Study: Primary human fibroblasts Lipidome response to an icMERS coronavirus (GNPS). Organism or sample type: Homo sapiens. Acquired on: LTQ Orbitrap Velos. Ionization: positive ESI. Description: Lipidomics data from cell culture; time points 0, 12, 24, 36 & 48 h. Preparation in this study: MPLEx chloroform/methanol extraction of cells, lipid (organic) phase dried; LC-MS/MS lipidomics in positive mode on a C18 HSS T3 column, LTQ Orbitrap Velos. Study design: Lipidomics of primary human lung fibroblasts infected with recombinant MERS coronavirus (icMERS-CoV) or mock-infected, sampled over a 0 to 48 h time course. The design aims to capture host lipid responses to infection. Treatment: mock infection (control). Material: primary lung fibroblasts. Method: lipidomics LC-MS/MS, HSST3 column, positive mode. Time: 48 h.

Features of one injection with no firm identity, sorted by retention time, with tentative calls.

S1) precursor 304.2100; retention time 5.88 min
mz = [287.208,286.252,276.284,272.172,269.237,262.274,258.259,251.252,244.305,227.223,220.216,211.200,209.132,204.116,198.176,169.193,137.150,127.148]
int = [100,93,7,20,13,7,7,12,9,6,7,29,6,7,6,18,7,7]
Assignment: Low-mass fragments fit 169.193 C12H25+, 127.148 C9H19+.

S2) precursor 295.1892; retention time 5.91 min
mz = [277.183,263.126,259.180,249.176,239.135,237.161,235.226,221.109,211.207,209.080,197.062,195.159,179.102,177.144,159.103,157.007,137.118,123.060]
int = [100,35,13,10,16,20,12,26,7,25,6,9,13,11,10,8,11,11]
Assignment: Ion formula C17H27O4+; adduct and structure open. A better scan would help confirm this. Much of the strong signal is not assigned to this ion.

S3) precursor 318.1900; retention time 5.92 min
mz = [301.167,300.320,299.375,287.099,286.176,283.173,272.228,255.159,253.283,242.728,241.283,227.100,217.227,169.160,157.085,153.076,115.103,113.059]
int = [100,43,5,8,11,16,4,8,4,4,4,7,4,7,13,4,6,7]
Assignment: Ion formula C15H28NO6+; adduct and structure open. A better scan would help confirm this.

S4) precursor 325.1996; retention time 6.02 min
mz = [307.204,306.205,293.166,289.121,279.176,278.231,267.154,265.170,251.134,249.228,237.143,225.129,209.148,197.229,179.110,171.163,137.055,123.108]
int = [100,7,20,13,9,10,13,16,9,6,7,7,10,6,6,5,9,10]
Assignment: Best ion formula, uncertain: C18H29O5+. A better scan would help confirm this. Much of the strong signal is not assigned to this ion.

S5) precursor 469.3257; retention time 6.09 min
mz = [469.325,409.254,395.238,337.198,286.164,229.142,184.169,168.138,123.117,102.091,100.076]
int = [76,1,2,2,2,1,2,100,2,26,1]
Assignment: Formula candidates: C25H45N2O6+ 0.37.

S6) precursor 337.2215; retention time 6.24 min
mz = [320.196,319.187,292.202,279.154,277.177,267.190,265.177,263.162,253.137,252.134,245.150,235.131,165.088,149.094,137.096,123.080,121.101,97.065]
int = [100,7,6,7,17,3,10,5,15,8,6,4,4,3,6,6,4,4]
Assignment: Formula candidates: C17H29N4O3+ 0.81. The first would be C17H28N4O3 as [M+H]+. Assuming C17H29N4O3+: fragment formulas: 320.196 C17H26N3O3+, 292.202 C16H26N3O2+, 252.134 C12H18N3O3+, 137.096 C9H13O+, 123.080 C8H11O+. Neutral losses: NH3 to 320.196.

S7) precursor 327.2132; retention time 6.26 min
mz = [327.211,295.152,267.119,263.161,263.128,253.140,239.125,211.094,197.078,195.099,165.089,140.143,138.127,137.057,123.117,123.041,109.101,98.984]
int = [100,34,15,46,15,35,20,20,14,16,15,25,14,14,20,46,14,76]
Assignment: Low-mass fragments fit 140.143 C9H18N+, 138.127 C9H16N+, 123.117 C9H15+, 109.101 C8H13+.

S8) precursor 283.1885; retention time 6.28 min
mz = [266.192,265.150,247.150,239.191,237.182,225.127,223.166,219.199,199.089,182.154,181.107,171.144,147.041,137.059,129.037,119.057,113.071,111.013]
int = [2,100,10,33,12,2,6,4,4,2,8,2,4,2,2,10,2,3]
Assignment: Best ion formula, uncertain: C16H27O4+. A better scan would help confirm this. Much of the strong signal is not assigned to this ion.

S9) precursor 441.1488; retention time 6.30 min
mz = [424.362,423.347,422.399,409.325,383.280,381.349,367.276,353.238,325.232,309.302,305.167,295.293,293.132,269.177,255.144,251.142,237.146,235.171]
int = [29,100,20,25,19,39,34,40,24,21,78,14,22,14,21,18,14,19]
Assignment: Ion formula C22H26NaO8+; adduct and structure open. A better scan would help confirm this.

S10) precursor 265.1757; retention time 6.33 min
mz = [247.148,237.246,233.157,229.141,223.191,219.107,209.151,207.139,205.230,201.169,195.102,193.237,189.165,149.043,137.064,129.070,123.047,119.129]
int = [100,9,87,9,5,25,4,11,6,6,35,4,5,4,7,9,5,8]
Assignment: Low-mass fragments fit 119.129 C4H15N4+.

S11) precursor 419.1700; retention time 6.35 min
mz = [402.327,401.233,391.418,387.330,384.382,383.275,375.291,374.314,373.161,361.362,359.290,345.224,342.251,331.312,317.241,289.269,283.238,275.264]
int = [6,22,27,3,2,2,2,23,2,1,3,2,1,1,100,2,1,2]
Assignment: Best ion formula, uncertain: C22H27O8+. This ion alone may not settle the call. Much of the strong signal is not assigned to this ion.

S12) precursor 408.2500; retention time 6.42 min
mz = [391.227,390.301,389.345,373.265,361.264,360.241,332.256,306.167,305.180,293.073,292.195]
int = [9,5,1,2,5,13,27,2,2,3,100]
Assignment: Formula candidates: C21H34N3O5+ 0.13.

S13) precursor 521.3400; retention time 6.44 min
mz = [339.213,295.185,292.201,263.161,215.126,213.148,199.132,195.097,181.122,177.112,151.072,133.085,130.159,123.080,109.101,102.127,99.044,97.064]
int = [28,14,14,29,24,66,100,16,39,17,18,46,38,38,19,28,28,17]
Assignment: Low-mass fragments fit 130.159 C8H20N+, 109.101 C8H13+, 102.127 C6H16N+.

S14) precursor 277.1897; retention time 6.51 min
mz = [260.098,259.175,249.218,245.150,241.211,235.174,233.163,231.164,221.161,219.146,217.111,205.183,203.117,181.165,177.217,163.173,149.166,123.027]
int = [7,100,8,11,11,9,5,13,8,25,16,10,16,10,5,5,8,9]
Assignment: Best ion formula, uncertain: C16H25N2O2+.

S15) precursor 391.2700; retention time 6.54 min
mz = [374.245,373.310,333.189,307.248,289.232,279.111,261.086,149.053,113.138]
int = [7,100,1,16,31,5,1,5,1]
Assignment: Ion formula C21H35N4O3+; adduct and structure open. A better scan would help confirm this. Much of the strong signal is not assigned to this ion.

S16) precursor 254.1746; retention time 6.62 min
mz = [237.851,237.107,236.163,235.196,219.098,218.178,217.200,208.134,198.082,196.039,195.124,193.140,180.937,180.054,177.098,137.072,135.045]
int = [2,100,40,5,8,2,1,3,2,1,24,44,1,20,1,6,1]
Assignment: Best ion formula, uncertain: C14H24NO3+. This ion alone may not settle the call. Much of the strong signal is not assigned to this ion.

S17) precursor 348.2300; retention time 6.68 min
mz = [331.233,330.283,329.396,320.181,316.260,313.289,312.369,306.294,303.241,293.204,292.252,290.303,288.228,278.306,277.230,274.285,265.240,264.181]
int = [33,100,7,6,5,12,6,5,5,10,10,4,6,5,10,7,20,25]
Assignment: Best ion formula, uncertain: C19H30N3O3+. A better scan would help confirm this.

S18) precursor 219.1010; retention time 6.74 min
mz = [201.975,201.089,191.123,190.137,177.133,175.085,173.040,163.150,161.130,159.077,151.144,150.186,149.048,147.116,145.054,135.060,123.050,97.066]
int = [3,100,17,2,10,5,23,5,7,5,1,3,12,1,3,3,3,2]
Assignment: Best ion formula, uncertain: C13H15O3+.

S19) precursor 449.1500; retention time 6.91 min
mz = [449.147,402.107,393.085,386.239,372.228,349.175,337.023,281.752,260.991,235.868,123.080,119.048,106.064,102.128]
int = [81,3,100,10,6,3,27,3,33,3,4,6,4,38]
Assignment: Neutral losses: C4H8 to 393.085. Low-mass fragments fit 102.128 C6H16N+.

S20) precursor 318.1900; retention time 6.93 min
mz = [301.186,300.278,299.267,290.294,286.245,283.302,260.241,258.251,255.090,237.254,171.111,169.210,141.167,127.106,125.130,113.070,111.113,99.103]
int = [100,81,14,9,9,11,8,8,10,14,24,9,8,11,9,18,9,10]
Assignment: Best ion formula, uncertain: C15H28NO6+. A better scan would help confirm this.

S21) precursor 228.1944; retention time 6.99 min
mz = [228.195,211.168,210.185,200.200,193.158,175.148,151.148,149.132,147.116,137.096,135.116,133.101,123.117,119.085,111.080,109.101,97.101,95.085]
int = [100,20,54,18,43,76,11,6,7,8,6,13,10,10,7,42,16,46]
assignment = ["C13H26NO2+ precursor","C13H23O2+ (loss of NH3)","C13H24NO+ (loss of H2O)","C12H26NO+ (loss of CO)","C13H21O+ (loss of H2O + NH3)","C13H19+ (loss of 2 H2O + NH3)","C11H19+ (loss of C2H7NO2)","C11H17+ (loss of C2H9NO2)","C11H15+ (loss of C2H11NO2)","","C10H15+ (loss of C3H11NO2)","C10H13+ (loss of C3H13NO2)","C9H15+","C9H11+","C7H11O+","C8H13+","C7H13+","C7H11+"]
Assignment: Best ion formula, uncertain: C13H26NO2+. A better scan would help confirm this.

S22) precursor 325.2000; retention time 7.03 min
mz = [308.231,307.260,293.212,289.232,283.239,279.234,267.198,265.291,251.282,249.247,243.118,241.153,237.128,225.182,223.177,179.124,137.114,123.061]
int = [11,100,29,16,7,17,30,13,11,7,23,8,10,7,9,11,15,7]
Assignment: Ion formula C18H29O5+; adduct and structure open. A better scan would help confirm this. Much of the strong signal is not assigned to this ion.

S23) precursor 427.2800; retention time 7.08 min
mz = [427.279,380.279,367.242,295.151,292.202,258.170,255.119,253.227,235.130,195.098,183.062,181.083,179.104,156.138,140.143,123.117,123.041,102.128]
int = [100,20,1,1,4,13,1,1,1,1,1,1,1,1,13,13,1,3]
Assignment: Low-mass fragments fit 140.143 C9H18N+, 123.117 C9H15+, 102.128 C6H16N+.

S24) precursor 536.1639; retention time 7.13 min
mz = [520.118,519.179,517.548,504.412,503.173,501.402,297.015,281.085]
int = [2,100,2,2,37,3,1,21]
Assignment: Reads as siloxane background ion. A better scan would help confirm this.

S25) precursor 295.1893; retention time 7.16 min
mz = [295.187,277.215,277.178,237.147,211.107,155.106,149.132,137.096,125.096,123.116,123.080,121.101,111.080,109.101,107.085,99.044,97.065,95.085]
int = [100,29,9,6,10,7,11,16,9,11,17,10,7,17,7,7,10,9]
assignment = ["C17H27O4+ precursor","","C17H25O3+ (loss of H2O)","C14H21O3+ (loss of C3H6O)","","C9H15O2+","C11H17+","C9H13O+","C8H13O+","C9H15+","C8H11O+","C9H13+","C7H11O+","C8H13+","C8H11+","C5H7O2+","C6H9O+","C7H11+"]
Assignment: Ion formula C17H27O4+; adduct and structure open.
